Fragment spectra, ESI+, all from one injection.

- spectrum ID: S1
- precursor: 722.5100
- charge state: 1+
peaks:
81.071, 9 C6H9+;
85.102, 20 C6H13+;
87.045, 25 C4H7O2+;
89.060, 100 C4H9O2+;
121.065, 14 C8H9O+;
133.086, 74;
147.080, 15 C10H11O+;
149.096, 9 C10H13O+;
165.091, 10 C10H13O2+;
177.112, 21 C8H17O4+;
247.206, 21 C17H27O+;
291.232, 30 C19H31O2+;
365.342, 22 C24H45O2+;
722.518, 11
//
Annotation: Tentatively CCCCCCCCCc1ccc(OCCOCCOCCOCCOCCOCCOCCOCCOCCOCCOCCO)cc1 or a related isomer (C37H68O12, [M+NH4]+). Likely class: Phenol ethers. Retention 5.4 min.
Candidates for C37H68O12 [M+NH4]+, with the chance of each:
- CCCCCCCCCc1ccc(OCCOCCOCCOCCOCCOCCOCCOCCOCCOCCOCCO)cc1, p=34%
- CCCCCCC(C)(C)c1ccc(OCCOCCOCCOCCOCCOCCOCCOCCOCCOCCOCCO)cc1, p=9%
- CCC(C)CCC(CC)c1ccc(OCCOCCOCCOCCOCCOCCOCCOCCOCCOCCOCCO)cc1, p=4%
- other, p=53%

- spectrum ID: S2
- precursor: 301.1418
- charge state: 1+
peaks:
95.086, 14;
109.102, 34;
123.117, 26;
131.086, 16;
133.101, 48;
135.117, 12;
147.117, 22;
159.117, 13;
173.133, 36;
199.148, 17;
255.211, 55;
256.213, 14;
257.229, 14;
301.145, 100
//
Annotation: By mass alone: 173.133 C13H17+, 159.117 C12H15+, 147.117 C11H15+, 135.117 C10H15+, 131.086 C10H11+, 123.117 C9H15+, 109.102 C8H13+, 95.086 C7H11+. Retention 5.4 min.

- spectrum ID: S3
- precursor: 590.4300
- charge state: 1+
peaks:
85.102, 22 C6H13+;
87.045, 15 C4H7O2+;
89.060, 100;
121.065, 26 C8H9O+;
133.086, 74;
147.080, 13 C10H11O+;
149.096, 8 C10H13O+;
165.091, 18 C10H13O2+;
177.112, 22;
247.206, 26 C17H27O+;
270.315, 15 C18H40N+;
291.232, 35 C19H31O2+;
447.256, 9 C22H39O9+ (C9H21N lost);
573.400, 15 C31H57O9+ (NH3 lost)
//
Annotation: Tentatively CCCCCCCCCc1ccc(OCCOCCOCCOCCOCCOCCOCCOCCO)cc1 or a related isomer (C31H56O9, [M+NH4]+). Retention 5.4 min.
Candidates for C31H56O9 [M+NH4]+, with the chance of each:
- CCCCCCCCCc1ccc(OCCOCCOCCOCCOCCOCCOCCOCCO)cc1, p=30%
- CCCCCCC(C)(C)c1ccc(OCCOCCOCCOCCOCCOCCOCCOCCO)cc1, p=20%
- other, p=50%

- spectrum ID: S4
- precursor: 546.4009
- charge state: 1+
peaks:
85.102, 21 C6H13+;
87.045, 10 C4H7O2+;
89.060, 100;
121.065, 36 C8H9O+;
133.086, 70;
147.080, 12 C10H11O+;
165.091, 26 C10H13O2+;
177.112, 20;
209.117, 11 C12H17O3+;
247.205, 24 C17H27O+;
291.232, 31 C19H31O2+;
403.232, 19 C20H35O8+ (C9H21N lost);
529.374, 19 C29H53O8+ (NH3 lost);
530.377, 8
//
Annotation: Tentatively CCCCCCCCCc1ccc(OCCOCCOCCOCCOCCOCCOCCO)cc1 or a related isomer (C29H52O8, [M+NH4]+). Likely class: Benzene and substituted derivatives. Retention 5.4 min.
Candidates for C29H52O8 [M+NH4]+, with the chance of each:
- CCCCCCCCCc1ccc(OCCOCCOCCOCCOCCOCCOCCO)cc1, p=22%
- CCCCCCC(C)(C)c1ccc(OCCOCCOCCOCCOCCOCCOCCO)cc1, p=18%
- other, p=60%

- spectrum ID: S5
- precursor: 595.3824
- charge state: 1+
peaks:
95.086, 8 C7H11+;
107.086, 6 C8H11+;
109.102, 7 C8H13+;
121.101, 6;
131.049, 14 C9H7O+;
147.117, 5 C11H15+;
163.075, 6 C10H11O2+;
171.117, 10 C13H15+;
173.133, 8 C13H17+;
211.148, 6 C16H19+;
251.180, 8 C19H23+;
253.195, 10;
299.200, 7;
595.383, 100 C31H56NaO9+ (precursor)
//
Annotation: Tentatively CCCCCCCCCc1ccc(OCCOCCOCCOCCOCCOCCOCCOCCO)cc1 or a related isomer (C31H56O9, [M+Na]+). Likely class: Phenol ethers. This ion alone may not settle the call. Retention 5.4 min.

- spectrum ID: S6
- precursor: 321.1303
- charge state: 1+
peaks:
275.088, 7 C13H16NaO5+ (C2H6O lost);
289.104, 8 C14H18NaO5+ (CH4O lost);
304.128, 100 C15H21NaO5+•;
305.131, 29;
321.130, 34 C15H22NaO6+ (precursor)
//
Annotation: Ion formula probably C15H22NaO6+. This spectrum alone may not be enough to confirm it. Retention 5.4 min.

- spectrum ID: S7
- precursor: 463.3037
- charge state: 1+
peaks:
81.071, 5 C6H9+;
93.070, 5 C7H9+;
95.086, 5 C7H11+;
107.086, 5 C8H11+;
109.101, 6 C8H13+;
121.101, 6;
130.159, 3;
133.101, 3;
135.117, 5 C10H15+;
165.091, 61 C10H13O2+;
166.094, 36;
167.097, 6;
205.195, 6 C15H25+;
463.302, 100 C25H44NaO6+ (precursor)
//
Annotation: Tentatively CCCCCCCCCc1ccc(OCCOCCOCCOCCOCCO)cc1 or a related isomer (C25H44O6, [M+Na]+). Likely class: Benzene and substituted derivatives. This ion alone may not settle the call. Retention 5.4 min.

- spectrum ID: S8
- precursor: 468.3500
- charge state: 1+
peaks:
85.102, 14 C6H13+;
89.060, 100 C4H9O2+;
93.070, 8 C7H9+;
95.086, 12 C7H11+;
107.086, 12 C8H11+;
109.102, 12 C8H13+;
121.101, 9;
133.086, 57;
133.101, 11;
135.117, 10 C10H15+;
173.132, 9 C13H17+;
177.112, 18 C8H17O4+;
283.175, 42 C12H27O7+ (C11H23NO lost);
423.329, 18 C22H47O7+ (CH3NO lost)
//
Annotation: C23H50NO8+; most likely C23H46O8 as [M+NH4]+. No structure assigned. Retention 5.4 min.

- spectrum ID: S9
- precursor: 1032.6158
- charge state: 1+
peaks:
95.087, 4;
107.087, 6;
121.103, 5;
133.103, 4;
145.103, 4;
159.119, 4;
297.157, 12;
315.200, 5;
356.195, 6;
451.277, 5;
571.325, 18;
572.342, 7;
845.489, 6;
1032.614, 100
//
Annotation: Unassigned. Retention 5.4 min.

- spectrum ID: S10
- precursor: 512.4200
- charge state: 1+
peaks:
85.100, 9 C6H13+;
89.059, 41 C4H9O2+;
89.065, 6;
95.084, 8 C7H11+;
107.084, 8;
109.100, 7;
121.100, 7;
133.086, 26;
177.113, 8 C8H17O4+;
200.237, 60 C13H30N+;
201.241, 10;
236.149, 100 C10H22NO5+;
327.201, 7 C14H31O8+ (C12H27N lost);
496.399, 24
//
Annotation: Ion formula probably C26H58NO8+. This scan alone may not settle the call. Retention 5.5 min.

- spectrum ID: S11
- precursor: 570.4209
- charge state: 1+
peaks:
81.070, 7 C6H9+;
85.102, 29 C6H13+;
89.060, 100 C4H9O2+;
95.086, 10 C7H11+;
107.086, 7 C8H11+;
109.101, 8 C8H13+;
117.091, 7 C6H13O2+;
133.086, 56;
177.112, 21 C8H17O4+;
205.107, 9 C9H17O5+;
243.231, 9 C15H31O2+;
371.227, 12 C16H35O9+ (C12H25NO lost);
525.400, 8 C27H57O9+ (CH3NO lost);
570.425, 18 C28H60NO10+ (precursor)
//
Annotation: C28H60NO10+; most likely C28H56O10 as [M+NH4]+. No structure assigned. Retention 5.5 min.

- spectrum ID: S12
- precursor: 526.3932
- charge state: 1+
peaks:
85.102, 25 C6H13+;
89.060, 100 C4H9O2+;
133.086, 58;
175.111, 10 C12H15O+;
177.112, 20 C8H17O4+;
187.148, 8 C14H19+;
217.122, 12 C14H17O2+;
243.232, 9 C15H31O2+;
245.117, 29 C15H17O3+;
247.169, 14 C16H23O2+;
263.127, 11 C15H19O4+;
327.201, 17 C14H31O8+ (C12H25NO lost);
481.374, 13 C25H53O8+ (CH3NO lost);
526.393, 11 C26H56NO9+ (precursor)
//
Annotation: C26H56NO9+; most likely C26H52O9 as [M+NH4]+. No structure assigned. Likely class: Carboxylic acids and derivatives. Retention 5.5 min.
Candidates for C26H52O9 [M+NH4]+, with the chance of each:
- CCCCCCCCCCCOCCOCCOCCOCCOCCOCCOCCOC=O (in silico), p=14%
- other, p=86%

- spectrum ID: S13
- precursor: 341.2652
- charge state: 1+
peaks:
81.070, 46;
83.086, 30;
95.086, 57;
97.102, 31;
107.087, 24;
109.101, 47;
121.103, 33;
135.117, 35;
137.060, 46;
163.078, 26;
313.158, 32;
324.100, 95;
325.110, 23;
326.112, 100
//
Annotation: By mass alone: 135.117 C10H15+, 109.101 C8H13+, 97.102 C7H13+, 95.086 C7H11+, 83.086 C6H11+, 81.070 C6H9+. Retention 5.5 min.

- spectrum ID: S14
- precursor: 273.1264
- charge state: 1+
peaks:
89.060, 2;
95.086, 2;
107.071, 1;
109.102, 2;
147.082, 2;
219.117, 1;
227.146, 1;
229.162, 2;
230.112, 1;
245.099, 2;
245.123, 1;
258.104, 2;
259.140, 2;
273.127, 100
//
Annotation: Ion formula probably C20H17O+. This scan alone may not settle the call. Retention 5.5 min.

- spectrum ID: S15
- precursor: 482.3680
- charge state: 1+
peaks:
81.070, 4 C6H9+;
85.102, 23 C6H13+;
89.060, 100 C4H9O2+;
90.063, 5;
95.086, 5 C7H11+;
97.102, 5 C7H13+;
109.101, 5 C8H13+;
133.086, 56;
177.112, 17 C8H17O4+;
243.232, 8 C15H31O2+;
283.175, 28 C12H27O7+ (C12H25NO lost);
437.348, 21 C23H49O7+ (CH3NO lost);
438.350, 6;
482.374, 9 C24H52NO8+ (precursor)
//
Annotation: C24H52NO8+; most likely C24H48O8 as [M+NH4]+. No structure assigned. Likely class: Carboxylic acids and derivatives. Retention 5.5 min.

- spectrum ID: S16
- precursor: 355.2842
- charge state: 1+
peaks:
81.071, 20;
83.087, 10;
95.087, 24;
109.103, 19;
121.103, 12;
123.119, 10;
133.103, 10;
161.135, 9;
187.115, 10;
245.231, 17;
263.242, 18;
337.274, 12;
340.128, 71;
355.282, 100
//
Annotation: Composition C21H39O4+; not identified further. This scan alone may not settle the call. Much of the strong signal is not assigned to this ion. Retention 5.5 min.

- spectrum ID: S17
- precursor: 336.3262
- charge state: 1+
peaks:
81.070, 55 C6H9+;
83.086, 33 C6H11+;
89.060, 33;
95.086, 66 C7H11+;
97.102, 33 C7H13+;
107.086, 21 C8H11+;
109.101, 47 C8H13+;
121.101, 25;
123.117, 24 C9H15+;
135.117, 22 C10H15+;
151.096, 32;
319.147, 100;
319.299, 27 C22H39O+ (NH3 lost);
320.162, 49
//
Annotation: Ion formula probably C22H42NO+. This scan alone may not settle the call. Retention 5.5 min.

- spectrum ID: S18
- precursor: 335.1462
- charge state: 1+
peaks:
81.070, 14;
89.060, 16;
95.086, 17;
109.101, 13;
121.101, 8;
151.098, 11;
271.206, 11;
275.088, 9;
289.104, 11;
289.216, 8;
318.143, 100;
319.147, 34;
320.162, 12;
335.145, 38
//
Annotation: Losses from the precursor: C2H6O to 289.104. By mass alone: 109.101 C8H13+, 95.086 C7H11+, 89.060 C4H9O2+, 81.070 C6H9+. Possible markers: 89.060 (polyethylene glycol unit). Retention 5.6 min.

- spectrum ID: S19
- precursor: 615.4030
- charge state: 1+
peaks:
89.060, 31;
133.086, 21;
133.101, 17;
155.085, 65 C12H11+;
173.132, 29 C13H17+;
197.132, 27 C15H17+;
211.148, 93 C16H19+;
212.151, 18;
253.195, 100 C19H25+;
254.198, 23;
255.211, 25 C19H27+;
299.200, 40 C20H27O2+;
301.216, 27 C20H29O2+;
317.211, 32 C20H29O3+
//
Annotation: Ion formula probably C40H55O5+. This ion alone may not settle the call. Retention 5.6 min.

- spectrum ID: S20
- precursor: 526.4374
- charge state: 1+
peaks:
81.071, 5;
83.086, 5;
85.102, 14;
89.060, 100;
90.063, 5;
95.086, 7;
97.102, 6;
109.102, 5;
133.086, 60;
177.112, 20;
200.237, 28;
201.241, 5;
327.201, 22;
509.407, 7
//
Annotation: By mass alone: 109.102 C8H13+, 97.102 C7H13+, 95.086 C7H11+, 89.060 C4H9O2+, 85.102 C6H13+, 81.071 C6H9+. Possible markers: 89.060 (polyethylene glycol unit). Retention 5.6 min.

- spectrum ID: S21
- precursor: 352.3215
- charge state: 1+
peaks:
81.070, 76 C6H9+;
83.086, 28 C6H11+;
95.086, 84 C7H11+;
97.102, 20 C7H13+;
107.086, 13 C8H11+;
109.101, 51 C8H13+;
121.101, 18;
123.117, 31 C9H15+;
135.117, 15 C10H15+;
137.133, 15 C10H17+;
317.283, 16 C22H37O+ (H2O + NH3 lost);
335.294, 100 C22H39O2+ (NH3 lost);
336.297, 31;
352.321, 26 C22H42NO2+ (precursor)
//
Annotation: A weak lead: FA 22:3, C22H38O2, [M+NH4]+. Retention 5.6 min.

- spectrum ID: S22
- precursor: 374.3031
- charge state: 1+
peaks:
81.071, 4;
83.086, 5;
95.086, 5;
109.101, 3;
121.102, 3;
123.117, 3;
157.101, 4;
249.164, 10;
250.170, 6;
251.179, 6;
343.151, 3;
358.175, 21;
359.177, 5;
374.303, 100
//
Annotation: Composition C22H41NNaO2+; not identified further. This ion alone may not settle the call. Retention 5.6 min.

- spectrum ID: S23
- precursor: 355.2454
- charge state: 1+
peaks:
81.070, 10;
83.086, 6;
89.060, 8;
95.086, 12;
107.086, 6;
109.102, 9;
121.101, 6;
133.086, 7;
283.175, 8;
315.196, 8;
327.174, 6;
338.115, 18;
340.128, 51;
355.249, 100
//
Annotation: Composition C18H36NaO5+; not identified further. This ion alone may not settle the call. Retention 5.6 min.

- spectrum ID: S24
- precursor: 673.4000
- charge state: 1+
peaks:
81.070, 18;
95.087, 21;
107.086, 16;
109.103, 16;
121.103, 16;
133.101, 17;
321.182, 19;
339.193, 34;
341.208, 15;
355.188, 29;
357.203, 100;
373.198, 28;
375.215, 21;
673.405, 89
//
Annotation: By mass alone: 107.086 C8H11+, 81.070 C6H9+. Retention 5.6 min.

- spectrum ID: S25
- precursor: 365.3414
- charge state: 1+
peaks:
81.070, 62 C6H9+;
83.086, 99 C6H11+;
95.086, 73 C7H11+;
97.102, 100 C7H13+;
107.086, 35 C8H11+;
109.101, 52 C8H13+;
111.117, 63 C8H15+;
121.101, 39;
123.117, 33 C9H15+;
133.101, 27;
135.117, 33 C10H15+;
200.237, 68;
347.260, 27;
350.113, 58
//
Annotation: C24H45O2+; most likely C24H44O2 as [M+H]+. No structure assigned. Likely class: Fatty Acyls. Retention 5.6 min.

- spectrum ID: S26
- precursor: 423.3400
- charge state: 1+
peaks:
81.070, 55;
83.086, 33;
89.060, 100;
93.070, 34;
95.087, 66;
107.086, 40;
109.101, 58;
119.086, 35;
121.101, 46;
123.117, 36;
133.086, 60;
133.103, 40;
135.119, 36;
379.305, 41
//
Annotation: By mass alone: 123.117 C9H15+, 119.086 C9H11+, 109.101 C8H13+, 107.086 C8H11+, 93.070 C7H9+, 89.060 C4H9O2+, 83.086 C6H11+, 81.070 C6H9+. Possible markers: 89.060 (polyethylene glycol unit). Retention 5.6 min.

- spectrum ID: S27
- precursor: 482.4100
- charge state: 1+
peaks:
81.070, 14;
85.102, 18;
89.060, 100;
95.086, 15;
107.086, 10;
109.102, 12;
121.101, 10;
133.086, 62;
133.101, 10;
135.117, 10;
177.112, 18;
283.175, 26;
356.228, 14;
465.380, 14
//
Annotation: By mass alone: 135.117 C10H15+, 109.102 C8H13+, 107.086 C8H11+, 95.086 C7H11+, 89.060 C4H9O2+, 85.102 C6H13+, 81.070 C6H9+. Possible markers: 89.060 (polyethylene glycol unit). Retention 5.6 min.

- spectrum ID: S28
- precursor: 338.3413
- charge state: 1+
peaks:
81.070, 39 C6H9+;
83.086, 65 C6H11+;
95.086, 46 C7H11+;
97.102, 61 C7H13+;
109.101, 33 C8H13+;
111.117, 30 C8H15+;
114.092, 24 C6H12NO+;
121.101, 32;
135.117, 31 C10H15+;
149.133, 25 C11H17+ (C11H27NO lost);
303.304, 31 C22H39+ (H2O + NH3 lost);
321.314, 34 C22H41O+ (NH3 lost);
322.174, 66;
338.341, 100 C22H44NO+ (precursor)
//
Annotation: Likely the lipid FA 22:1 amide (C22H43NO, [M+H]+). Retention 5.6 min.

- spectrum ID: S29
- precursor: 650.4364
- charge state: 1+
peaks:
133.101, 36;
147.117, 45 C11H15+;
149.098, 38;
173.132, 84 C13H17+;
187.112, 42 C13H15O+;
253.195, 59 C19H25+;
255.211, 37 C19H27+;
269.190, 44 C19H25O+;
271.205, 57 C19H27O+;
299.200, 86 C20H27O2+;
301.216, 62 C20H29O2+;
315.195, 87 C20H27O3+;
317.211, 100 C20H29O3+;
333.205, 41 C20H29O4+
//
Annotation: Ion formula probably C40H60NO6+. Retention 5.6 min.

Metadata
Organism listed for the study: Homo sapiens
Instrument: Q Exactive
Preparation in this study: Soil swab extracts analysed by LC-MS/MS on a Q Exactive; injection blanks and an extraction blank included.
Time: 0 days since placement
Setting: pine forest
Material: soil beneath corpse left hip
Health: pre rupture
Treatment: corpse decomposition
Study: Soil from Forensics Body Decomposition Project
